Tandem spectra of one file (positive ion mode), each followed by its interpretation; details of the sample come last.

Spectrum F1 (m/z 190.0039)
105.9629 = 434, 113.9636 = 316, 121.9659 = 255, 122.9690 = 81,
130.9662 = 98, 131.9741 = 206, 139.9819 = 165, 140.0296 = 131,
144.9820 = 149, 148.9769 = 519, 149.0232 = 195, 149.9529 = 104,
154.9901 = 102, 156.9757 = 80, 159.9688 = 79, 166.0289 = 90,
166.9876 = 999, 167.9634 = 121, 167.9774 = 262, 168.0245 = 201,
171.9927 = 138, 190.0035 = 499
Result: Reads as inorganic or metal-containing ion. Elutes at 738 s.

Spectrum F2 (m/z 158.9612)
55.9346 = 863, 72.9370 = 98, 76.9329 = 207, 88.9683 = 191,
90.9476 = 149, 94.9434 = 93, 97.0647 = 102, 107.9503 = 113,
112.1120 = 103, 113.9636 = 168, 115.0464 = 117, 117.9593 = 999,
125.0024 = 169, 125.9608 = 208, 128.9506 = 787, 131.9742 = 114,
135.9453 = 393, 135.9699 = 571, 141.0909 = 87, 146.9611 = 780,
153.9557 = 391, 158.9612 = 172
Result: Reads as inorganic or metal-containing ion. Elutes at 737 s.

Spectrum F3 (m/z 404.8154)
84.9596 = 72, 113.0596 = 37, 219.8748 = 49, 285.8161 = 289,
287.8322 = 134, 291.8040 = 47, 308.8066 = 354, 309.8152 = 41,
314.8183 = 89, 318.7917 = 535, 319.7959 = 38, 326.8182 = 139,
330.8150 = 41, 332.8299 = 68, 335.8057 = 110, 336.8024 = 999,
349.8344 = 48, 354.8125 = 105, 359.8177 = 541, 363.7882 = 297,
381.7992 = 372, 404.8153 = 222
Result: Reads as inorganic or metal-containing ion. Elutes at 737 s.

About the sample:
Instrument: Q Exactive
Run type: standard
Method: C18 positive ESI Q Exactive Plus
Project: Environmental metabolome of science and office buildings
